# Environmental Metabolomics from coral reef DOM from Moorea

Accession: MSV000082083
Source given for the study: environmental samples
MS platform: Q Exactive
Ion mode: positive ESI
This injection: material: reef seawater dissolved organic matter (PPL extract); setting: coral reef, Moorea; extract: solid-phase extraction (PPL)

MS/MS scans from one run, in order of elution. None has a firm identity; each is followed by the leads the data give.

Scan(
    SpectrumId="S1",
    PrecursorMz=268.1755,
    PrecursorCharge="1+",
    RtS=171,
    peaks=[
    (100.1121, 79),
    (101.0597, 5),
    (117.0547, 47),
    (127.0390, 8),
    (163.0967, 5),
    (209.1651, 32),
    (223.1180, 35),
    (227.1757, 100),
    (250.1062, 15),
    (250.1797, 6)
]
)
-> Best ion formula, uncertain: C11H26NO6+. A better scan would help confirm this.
Peak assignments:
  223.1180 C9H19O6+ (loss of C2H7N)
  163.0967 C7H15O4+
  127.0390 C6H7O3+
  117.0547 C5H9O3+
  101.0597 C5H9O2+

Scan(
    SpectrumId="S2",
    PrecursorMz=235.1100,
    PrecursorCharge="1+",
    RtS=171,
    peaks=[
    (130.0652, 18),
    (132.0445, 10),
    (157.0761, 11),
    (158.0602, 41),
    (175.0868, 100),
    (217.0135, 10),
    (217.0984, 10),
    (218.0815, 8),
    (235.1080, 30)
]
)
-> C12H15N2O3+; most likely C12H14N2O3 as [M+H]+. No structure assigned.
Peak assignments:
  235.1080 precursor
  218.0815 C12H12NO3+ (loss of NH3)
  175.0868 C10H11N2O+ (loss of C2H4O2)
  158.0602 C10H8NO+ (loss of C2H7NO2)
  157.0761 C10H9N2+ (loss of C2H6O3)
  132.0445 C8H6NO+
  130.0652 C9H8N+

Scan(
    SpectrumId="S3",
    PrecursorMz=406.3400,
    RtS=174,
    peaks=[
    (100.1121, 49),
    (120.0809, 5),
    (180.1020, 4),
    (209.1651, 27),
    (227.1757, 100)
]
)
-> Small ions: 120.0809 C8H10N+, 100.1121 C6H14N+.

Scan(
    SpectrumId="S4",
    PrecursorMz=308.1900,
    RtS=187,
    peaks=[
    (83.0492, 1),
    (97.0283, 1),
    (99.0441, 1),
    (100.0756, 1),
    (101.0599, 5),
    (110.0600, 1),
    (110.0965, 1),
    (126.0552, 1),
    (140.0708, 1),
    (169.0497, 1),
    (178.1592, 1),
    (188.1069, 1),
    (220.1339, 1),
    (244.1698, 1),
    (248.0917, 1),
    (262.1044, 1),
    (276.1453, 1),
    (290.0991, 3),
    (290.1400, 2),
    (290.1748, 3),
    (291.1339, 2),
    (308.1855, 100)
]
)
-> Small ions: 110.0965 C7H12N+, 101.0599 C5H9O2+, 100.0756 C5H10NO+, 99.0441 C5H7O2+, 97.0283 C5H5O2+, 83.0492 C5H7O+.

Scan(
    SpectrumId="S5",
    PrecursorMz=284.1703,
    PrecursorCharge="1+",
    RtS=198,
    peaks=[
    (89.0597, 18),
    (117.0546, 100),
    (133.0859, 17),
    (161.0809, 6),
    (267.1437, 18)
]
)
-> [M+NH4]+ of C11H22O7; best candidate, uncertain: COC(=O)COCCOCCOCCOCCO. Class: Carboxylic acids and derivatives.
Peak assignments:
  267.1437 C11H23O7+ (loss of NH3)
  133.0859 C6H13O3+
  117.0546 C5H9O3+
  89.0597 C4H9O2+
Candidates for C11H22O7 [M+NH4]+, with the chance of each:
  COC(=O)COCCOCCOCCOCCO, p=0.69
  none of these, p=0.31

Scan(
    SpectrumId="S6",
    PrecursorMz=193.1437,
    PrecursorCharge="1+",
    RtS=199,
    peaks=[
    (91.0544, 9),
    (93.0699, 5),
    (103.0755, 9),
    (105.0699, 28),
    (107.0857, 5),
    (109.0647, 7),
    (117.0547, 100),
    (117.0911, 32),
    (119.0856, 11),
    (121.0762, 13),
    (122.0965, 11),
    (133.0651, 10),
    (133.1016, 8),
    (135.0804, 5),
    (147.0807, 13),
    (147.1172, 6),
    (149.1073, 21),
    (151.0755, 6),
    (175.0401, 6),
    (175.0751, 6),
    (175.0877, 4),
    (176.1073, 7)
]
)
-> Small ions: 149.1073 C9H13N2+, 122.0965 C8H12N+, 121.0762 C7H9N2+, 117.0911 C6H13O2+, 103.0755 C5H11O2+.

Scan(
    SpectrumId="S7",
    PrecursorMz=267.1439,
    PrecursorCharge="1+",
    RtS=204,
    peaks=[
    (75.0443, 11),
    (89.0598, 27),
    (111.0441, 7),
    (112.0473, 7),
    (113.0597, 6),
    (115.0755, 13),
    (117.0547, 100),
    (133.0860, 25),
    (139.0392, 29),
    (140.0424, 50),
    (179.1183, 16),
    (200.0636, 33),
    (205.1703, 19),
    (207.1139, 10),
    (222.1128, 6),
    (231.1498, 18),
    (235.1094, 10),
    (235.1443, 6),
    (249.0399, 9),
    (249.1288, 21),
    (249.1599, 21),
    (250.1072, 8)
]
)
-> C11H23O7+; most likely C11H22O7 as [M+H]+. No structure assigned. A better scan would help confirm this.
Peak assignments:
  139.0392 C7H7O3+
  133.0860 C6H13O3+
  117.0547 C5H9O3+
  115.0755 C6H11O2+
  113.0597 C6H9O2+
  111.0441 C6H7O2+
  89.0598 C4H9O2+
  75.0443 C3H7O2+

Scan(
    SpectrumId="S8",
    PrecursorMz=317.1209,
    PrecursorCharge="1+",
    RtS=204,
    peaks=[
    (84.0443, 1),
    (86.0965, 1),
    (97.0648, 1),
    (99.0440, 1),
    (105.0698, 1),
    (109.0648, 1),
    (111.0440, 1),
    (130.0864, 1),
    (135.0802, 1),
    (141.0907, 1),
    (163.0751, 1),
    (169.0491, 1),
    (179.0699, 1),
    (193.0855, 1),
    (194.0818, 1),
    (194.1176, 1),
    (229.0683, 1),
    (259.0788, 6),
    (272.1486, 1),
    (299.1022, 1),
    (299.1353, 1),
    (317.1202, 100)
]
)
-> Small ions: 141.0907 C8H13O2+, 135.0802 C9H11O+, 130.0864 C6H12NO2+, 111.0440 C6H7O2+, 109.0648 C7H9O+, 105.0698 C8H9+, 99.0440 C5H7O2+, 97.0648 C6H9O+, 86.0965 C5H12N+, 84.0443 C4H6NO+.
